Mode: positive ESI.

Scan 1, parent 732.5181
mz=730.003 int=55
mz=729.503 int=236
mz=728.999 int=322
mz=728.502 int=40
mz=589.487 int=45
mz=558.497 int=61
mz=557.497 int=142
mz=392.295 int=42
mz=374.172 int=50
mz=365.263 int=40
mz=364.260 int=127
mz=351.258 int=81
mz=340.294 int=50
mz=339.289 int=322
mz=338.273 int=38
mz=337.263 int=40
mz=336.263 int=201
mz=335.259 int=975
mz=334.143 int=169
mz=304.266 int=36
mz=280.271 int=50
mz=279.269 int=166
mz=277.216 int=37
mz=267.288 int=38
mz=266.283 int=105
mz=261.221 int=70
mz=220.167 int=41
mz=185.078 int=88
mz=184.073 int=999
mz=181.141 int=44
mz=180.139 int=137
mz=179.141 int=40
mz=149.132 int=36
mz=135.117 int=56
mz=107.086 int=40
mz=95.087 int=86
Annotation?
Tentative composition C39H75NO9P+. Confidence 0.54. tR 580 s.
Fragment ions: 135.117 C10H15+; 180.139 C11H18NO+; 261.221 C18H29O+; 266.283 C18H36N+; 279.269 C19H35O+; 335.259 C21H35O3+; 339.289 C21H39O3+; 364.260 C18H39NO4P+; 374.172 C17H29NO6P+; 557.497 C37H65O3+; 589.487 C37H65O5+

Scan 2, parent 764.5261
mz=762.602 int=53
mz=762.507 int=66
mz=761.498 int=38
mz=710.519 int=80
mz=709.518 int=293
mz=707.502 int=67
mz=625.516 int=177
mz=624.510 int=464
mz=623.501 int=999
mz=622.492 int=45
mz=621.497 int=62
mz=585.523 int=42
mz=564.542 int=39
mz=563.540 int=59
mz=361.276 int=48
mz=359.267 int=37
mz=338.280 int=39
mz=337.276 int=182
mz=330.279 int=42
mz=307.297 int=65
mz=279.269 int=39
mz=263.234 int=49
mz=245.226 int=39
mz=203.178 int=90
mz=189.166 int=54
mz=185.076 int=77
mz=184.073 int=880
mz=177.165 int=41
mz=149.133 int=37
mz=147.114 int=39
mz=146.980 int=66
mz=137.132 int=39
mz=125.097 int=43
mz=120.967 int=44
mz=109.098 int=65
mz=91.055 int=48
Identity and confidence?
The ion is C43H75NO8P+. Likely class: Glycerophospholipids. Confidence 0.99. tR 646 s.
Fragment ions: 91.055 C7H7+; 125.097 C8H13O+; 177.165 C13H21+; 330.279 C22H36NO+; 361.276 C23H37O3+; 563.540 C37H71O3+; 585.523 C39H69O3+; 624.510 C37H71NO4P+; 707.502 C41H72O7P+ (loss of C2H3NO); 709.518 C41H74O7P+ (loss of C2HNO)

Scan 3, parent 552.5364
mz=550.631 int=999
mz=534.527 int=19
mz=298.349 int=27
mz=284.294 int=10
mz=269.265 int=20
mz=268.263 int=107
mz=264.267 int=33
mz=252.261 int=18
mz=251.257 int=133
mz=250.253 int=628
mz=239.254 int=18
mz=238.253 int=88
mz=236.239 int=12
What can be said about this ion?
The ion is C35H70NO3+. Some main peaks are unassigned, so the spectrum may be mixed. tR 704 s.

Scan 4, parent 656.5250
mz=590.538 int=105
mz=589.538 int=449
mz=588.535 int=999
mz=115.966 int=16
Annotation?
Likely inorganic or metal-containing ion. Confidence 0.80. tR 727 s.

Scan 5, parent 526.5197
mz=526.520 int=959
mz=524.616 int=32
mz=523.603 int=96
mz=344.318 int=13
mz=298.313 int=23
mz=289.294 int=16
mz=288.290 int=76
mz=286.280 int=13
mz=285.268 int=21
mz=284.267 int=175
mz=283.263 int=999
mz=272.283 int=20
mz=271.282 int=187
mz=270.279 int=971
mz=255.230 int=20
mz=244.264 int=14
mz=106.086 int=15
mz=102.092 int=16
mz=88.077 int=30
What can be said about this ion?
Tentative composition C33H68NO3+. This spectrum alone may not be enough to confirm it. Confidence 0.78. tR 767 s.
Fragment ions: 270.279 C17H36NO+; 283.263 C18H35O2+; 288.290 C17H38NO2+; 526.520 C33H68NO3+ (precursor)

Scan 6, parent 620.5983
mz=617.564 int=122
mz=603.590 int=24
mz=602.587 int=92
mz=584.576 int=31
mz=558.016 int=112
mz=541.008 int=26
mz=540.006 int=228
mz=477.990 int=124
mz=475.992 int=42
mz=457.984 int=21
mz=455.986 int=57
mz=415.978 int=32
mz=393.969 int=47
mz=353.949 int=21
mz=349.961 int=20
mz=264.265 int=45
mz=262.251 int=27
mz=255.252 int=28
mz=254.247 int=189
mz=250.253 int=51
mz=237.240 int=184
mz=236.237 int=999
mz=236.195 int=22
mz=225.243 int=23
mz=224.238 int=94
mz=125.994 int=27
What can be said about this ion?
A weak lead: Cer 40:2;O2, C40H77NO3, [M+H]+. Confidence 0.53. tR 784 s.
Fragment ions: 224.238 C15H30N+; 236.237 C16H30N+; 250.253 C17H32N+; 254.247 C16H32NO+; 602.587 C40H76NO2+ (loss of H2O)

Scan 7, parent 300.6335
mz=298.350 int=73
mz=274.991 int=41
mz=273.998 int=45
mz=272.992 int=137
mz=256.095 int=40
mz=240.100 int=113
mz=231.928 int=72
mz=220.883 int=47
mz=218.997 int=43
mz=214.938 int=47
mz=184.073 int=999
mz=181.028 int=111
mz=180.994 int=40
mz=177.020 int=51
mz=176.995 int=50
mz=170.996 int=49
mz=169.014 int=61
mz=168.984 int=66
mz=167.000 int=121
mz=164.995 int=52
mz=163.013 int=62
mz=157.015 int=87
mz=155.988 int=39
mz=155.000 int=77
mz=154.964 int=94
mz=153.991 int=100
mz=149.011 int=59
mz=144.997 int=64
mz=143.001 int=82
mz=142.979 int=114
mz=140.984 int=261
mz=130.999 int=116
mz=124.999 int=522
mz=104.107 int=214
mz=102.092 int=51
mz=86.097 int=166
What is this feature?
By mass alone: 86.097 C5H12N+. No confident formula. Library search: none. tR 792 s.

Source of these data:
Source given for the study: food metagenome
Acquired on: maXis
Method: C18 reverse phase UHPLC, maXis Impact HD, ESI positive, LC-MS/MS
Extract: ethanol-water (19:1)
Material: bovine Marchigiana
Data set: GFOP - Food - Italy - Italy plate1
MassIVE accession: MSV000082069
